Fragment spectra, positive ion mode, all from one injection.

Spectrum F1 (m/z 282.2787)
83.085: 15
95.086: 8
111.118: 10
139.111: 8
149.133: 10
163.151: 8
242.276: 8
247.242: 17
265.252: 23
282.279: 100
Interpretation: Likely the lipid FA 18:1 amide (C18H35NO, [M+H]+). It comes off at 7.2 min.

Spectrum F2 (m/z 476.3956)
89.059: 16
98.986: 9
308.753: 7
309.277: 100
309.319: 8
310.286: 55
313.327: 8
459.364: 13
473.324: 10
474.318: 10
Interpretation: C26H54NO6+; most likely C26H50O6 as [M+NH4]+. No structure assigned. Some main peaks are unassigned, so the spectrum may be mixed. It comes off at 7.7 min.

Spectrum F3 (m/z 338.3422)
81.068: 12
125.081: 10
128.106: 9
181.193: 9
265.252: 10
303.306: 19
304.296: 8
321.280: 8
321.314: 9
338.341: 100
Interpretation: Ion formula C22H44NO+; adduct and structure open. A better scan would help confirm this. It comes off at 7.1 min.

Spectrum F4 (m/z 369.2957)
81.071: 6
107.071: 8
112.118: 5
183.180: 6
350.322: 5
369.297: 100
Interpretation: Best ion formula, uncertain: C20H42NaO4+. Another ion of the same compound would help confirm this. It comes off at 7.3 min.

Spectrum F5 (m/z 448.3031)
89.059: 9
122.063: 7
166.168: 7
171.136: 14
172.141: 8
183.168: 11
207.216: 7
283.264: 100 "C18H35O2+"
284.268: 16
341.176: 10
Interpretation: Best ion formula, uncertain: C26H42NO5+. A better scan would help confirm this. It comes off at 7.4 min.

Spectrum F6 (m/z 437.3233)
95.085: 3 "C7H11+"
98.983: 29
100.996: 3
153.163: 3 "C11H21+"
199.132: 2 "C11H19O3+"
234.015: 3
239.191: 2
267.168: 3
369.348: 2
437.323: 100 "precursor"
Interpretation: Best ion formula, uncertain: C24H46NaO5+. Another ion of the same compound would help confirm this. It comes off at 7.7 min.

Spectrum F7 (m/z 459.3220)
81.069: 6 "C6H9+"
83.084: 4
89.059: 36
131.071: 4
133.086: 23
177.113: 18
221.139: 6
283.263: 100 "C18H35O2+"
284.266: 31
353.218: 5
Interpretation: Best ion formula, uncertain: C27H43N2O4+. A better scan would help confirm this. It comes off at 7.3 min.

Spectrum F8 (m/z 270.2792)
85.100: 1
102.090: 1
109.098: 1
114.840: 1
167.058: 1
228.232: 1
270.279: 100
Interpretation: Best ion formula, uncertain: C17H36NO+. A better scan would help confirm this. It comes off at 7.6 min.

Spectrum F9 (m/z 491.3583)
78.041: 5
119.091: 6
255.205: 8
255.230: 11 "C16H31O2+"
256.234: 7
283.264: 100 "C18H35O2+"
284.267: 22
285.245: 6
309.278: 7 "C20H37O2+"
453.193: 5
Interpretation: Tentatively CCCCCCCCCCCCCCCC(=O)OCCOCCOCCOCCOCC(=O)O or a related isomer (C26H50O8, [M+H]+). A better scan would help confirm this. It comes off at 7.4 min.
Chance of each structure for C26H50O8 [M+H]+: CCCCCCCCCCCCCCCC(=O)OCCOCCOCCOCCOCC(=O)O 0.67; not listed 0.33

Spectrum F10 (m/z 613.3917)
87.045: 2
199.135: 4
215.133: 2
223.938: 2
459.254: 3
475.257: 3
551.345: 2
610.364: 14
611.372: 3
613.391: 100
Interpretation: Low-mass fragments fit 87.045 C4H7O2+. It comes off at 7.0 min.

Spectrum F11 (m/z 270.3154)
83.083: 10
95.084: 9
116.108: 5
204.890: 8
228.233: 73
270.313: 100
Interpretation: Best ion formula, uncertain: C18H40N+. It comes off at 7.3 min.

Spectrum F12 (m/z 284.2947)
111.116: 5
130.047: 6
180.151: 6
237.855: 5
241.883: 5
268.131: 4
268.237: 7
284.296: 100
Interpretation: Ion formula C18H38NO+; adduct and structure open. It comes off at 7.6 min.

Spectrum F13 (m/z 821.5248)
127.113: 1
143.105: 2 "C8H15O2+"
171.138: 19 "C10H19O2+"
172.142: 6
677.409: 2 "C32H62NaO13+"
817.573: 4
818.019: 1
818.577: 6
819.509: 2
821.524: 100 "precursor"
Interpretation: C40H78NaO15+; most likely C40H78O15 as [M+Na]+. No structure assigned. A better scan would help confirm this. It comes off at 7.0 min.
Chance of each structure for C40H78O15 [M+Na]+: CCCCCCCC(=O)OCCOCCOCCOCCOCCOCCOCCOCCOCCOCCOCCOCCOC(=O)CCCCCCC 0.19; CCCCC(CC)C(=O)OCCOCCOCCOCCOCCOCCOCCOCCOCCOCCOCCOCCOC(=O)C(CC)CCCC 0.15; CCCCCCCC(=O)OCCOCCOCCOCCOCCOCCOCCOCCOCCOCCOCCOCCOC(=O)C(CC)CCCC 0.05; not listed 0.61

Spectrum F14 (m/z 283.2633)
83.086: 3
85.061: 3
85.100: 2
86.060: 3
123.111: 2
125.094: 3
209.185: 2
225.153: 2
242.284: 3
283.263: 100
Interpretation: C18H35O2+; most likely C18H34O2 as [M+H]+. No structure assigned. It comes off at 7.4 min.

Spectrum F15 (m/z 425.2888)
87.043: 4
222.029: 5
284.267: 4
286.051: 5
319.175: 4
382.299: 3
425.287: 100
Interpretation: Best ion formula, uncertain: C22H42NaO6+. A better scan would help confirm this. It comes off at 7.5 min.

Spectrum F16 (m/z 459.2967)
87.044: 4 "C4H7O2+"
89.061: 15
123.113: 4
133.083: 15
177.113: 19 "C8H17O4+"
221.133: 3
239.241: 8
283.263: 100 "C18H35O2+"
284.267: 17
459.295: 63 "precursor"
Interpretation: Best ion formula, uncertain: C24H43O8+. A better scan would help confirm this. It comes off at 7.3 min.

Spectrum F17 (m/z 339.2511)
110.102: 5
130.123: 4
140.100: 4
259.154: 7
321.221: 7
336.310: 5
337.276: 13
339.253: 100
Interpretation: Best ion formula, uncertain: C20H35O4+. A better scan would help confirm this. It comes off at 7.0 min.

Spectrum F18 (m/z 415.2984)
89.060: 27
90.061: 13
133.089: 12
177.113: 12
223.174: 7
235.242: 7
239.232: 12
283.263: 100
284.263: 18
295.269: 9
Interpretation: Low-mass fragments fit 89.060 C4H9O2+. Possible markers: 89.060 (polyethylene glycol unit). It comes off at 7.4 min.

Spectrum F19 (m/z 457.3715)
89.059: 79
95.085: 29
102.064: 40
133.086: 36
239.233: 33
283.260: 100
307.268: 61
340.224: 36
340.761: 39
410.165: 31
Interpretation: Low-mass fragments fit 133.086 C6H13O3+, 95.085 C7H11+, 89.059 C4H9O2+. Possible markers: 133.086 (polyethylene glycol unit), 89.059 (polyethylene glycol unit). It comes off at 7.3 min.

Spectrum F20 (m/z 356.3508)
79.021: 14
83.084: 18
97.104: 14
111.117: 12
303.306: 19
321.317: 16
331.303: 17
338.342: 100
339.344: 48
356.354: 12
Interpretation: Ion formula C22H46NO2+; adduct and structure open. It comes off at 7.1 min.

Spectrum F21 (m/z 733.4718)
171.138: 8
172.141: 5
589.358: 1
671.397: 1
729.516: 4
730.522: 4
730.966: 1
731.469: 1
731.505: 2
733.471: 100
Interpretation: C36H70NaO13+; most likely C36H70O13 as [M+Na]+. No structure assigned. It comes off at 7.0 min.

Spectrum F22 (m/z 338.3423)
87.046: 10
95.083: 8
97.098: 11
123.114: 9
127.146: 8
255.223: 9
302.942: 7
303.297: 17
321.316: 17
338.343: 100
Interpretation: Best ion formula, uncertain: C22H44NO+. It comes off at 7.7 min.

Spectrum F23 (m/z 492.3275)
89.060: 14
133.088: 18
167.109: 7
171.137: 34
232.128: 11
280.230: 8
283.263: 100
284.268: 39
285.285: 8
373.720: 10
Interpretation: Low-mass fragments fit 89.060 C4H9O2+. It comes off at 7.3 min.

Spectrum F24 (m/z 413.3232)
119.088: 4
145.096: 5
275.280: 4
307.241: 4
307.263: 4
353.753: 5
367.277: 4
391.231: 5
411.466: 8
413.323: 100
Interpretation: Best ion formula, uncertain: C24H45O5+. A better scan would help confirm this. It comes off at 7.3 min.

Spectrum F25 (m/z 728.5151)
89.058: 2
133.088: 2
171.138: 100 "C10H19O2+"
172.141: 12
173.144: 2
589.372: 2
665.383: 2
725.413: 5
726.413: 2
728.515: 30 "precursor"
Interpretation: C36H74NO13+; most likely C36H70O13 as [M+NH4]+. No structure assigned. Another ion of the same compound would help confirm this. It comes off at 7.0 min.

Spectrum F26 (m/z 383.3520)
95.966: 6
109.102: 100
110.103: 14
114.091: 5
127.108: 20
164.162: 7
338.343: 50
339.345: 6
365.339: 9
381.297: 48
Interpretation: Ion formula C24H47O3+; adduct and structure open. A better scan would help confirm this. Some main peaks are unassigned, so the spectrum may be mixed. It comes off at 7.8 min.

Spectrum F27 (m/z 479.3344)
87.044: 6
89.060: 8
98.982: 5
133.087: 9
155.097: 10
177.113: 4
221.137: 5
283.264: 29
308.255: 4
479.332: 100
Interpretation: Best ion formula, uncertain: C28H47O6+. A better scan would help confirm this. It comes off at 7.3 min.

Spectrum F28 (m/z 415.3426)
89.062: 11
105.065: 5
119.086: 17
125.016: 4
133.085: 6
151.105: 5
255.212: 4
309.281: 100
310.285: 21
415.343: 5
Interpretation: Ion formula C24H47O5+; adduct and structure open. A better scan would help confirm this. It comes off at 7.7 min.

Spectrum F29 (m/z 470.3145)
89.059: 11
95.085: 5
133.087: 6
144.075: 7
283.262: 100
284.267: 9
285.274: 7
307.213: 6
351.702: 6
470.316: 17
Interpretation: Low-mass fragments fit 95.085 C7H11+, 89.059 C4H9O2+. It comes off at 7.3 min.

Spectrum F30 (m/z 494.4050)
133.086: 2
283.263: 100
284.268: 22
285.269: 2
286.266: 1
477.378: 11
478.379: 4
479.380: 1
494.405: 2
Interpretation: Ion formula C26H56NO7+; adduct and structure open. Some main peaks are unassigned, so the spectrum may be mixed. It comes off at 7.6 min.

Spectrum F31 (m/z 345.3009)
89.058: 13
95.086: 4
123.116: 4 "C9H15+"
239.231: 4
241.250: 4
283.261: 100 "C18H35O2+ (C2H6O2 lost)"
284.239: 4
284.272: 21
285.269: 4
345.303: 5
Interpretation: Tentatively 2-(2-hydroxyethoxy)ethyl hexadecanoate, CCCCCCCCCCCCCCCC(=O)OCCOCCO or a related isomer (C20H40O4, [M+H]+). Likely class: Fatty Acyls. A better scan would help confirm this. It comes off at 7.6 min.
Chance of each structure for C20H40O4 [M+H]+: 2-(2-hydroxyethoxy)ethyl hexadecanoate, CCCCCCCCCCCCCCCC(=O)OCCOCCO 0.59; not listed 0.41

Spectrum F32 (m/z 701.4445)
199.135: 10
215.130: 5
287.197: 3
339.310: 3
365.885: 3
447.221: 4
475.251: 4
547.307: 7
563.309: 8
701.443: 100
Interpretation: Ion formula C35H66NaO12+; adduct and structure open. Another ion of the same compound would help confirm this. It comes off at 7.0 min.

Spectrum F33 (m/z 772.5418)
88.050: 1
117.090: 2
133.085: 1
143.107: 1
171.138: 100 "C10H19O2+ (*CCOC(=O)CCCCCCC)"
172.140: 11
199.169: 2
215.163: 2
383.279: 2
772.543: 37 "precursor"
Interpretation: Likely CCCCCCCC(=O)OCCOCCOCCOCCOCCOCCOCCOCCOCCOCCOCCOC(=O)CCCCCCC (C38H74O14, [M+NH4]+). Likely class: Glycerolipids. It comes off at 7.0 min.
Chance of each structure for C38H74O14 [M+NH4]+: CCCCCCCC(=O)OCCOCCOCCOCCOCCOCCOCCOCCOCCOCCOCCOC(=O)CCCCCCC 0.72; CCCCCCCC(=O)OCCOCCOCCOCCOCCOCCOCCOCCOCCOCCOCCOC(=O)C(CC)CCCC 0.06; CCCCC(CC)C(=O)OCCOCCOCCOCCOCCOCCOCCOCCOCCOCCOCCOC(=O)C(CC)CCCC 0.04; not listed 0.18

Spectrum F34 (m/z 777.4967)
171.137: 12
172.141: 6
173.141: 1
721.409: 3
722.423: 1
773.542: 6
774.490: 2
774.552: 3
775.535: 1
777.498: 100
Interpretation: Best ion formula, uncertain: C38H74NaO14+. A better scan would help confirm this. It comes off at 7.0 min.

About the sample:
Sample origin: Homo sapiens
Instrument: maXis
Study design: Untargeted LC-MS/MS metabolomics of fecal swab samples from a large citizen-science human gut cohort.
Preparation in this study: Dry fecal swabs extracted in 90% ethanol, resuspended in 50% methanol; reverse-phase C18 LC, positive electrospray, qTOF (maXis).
Material: feces
Extract: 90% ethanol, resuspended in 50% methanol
Clinical group: unhealthy (not otherwise specified)
Project: AmericanGut3K dataset
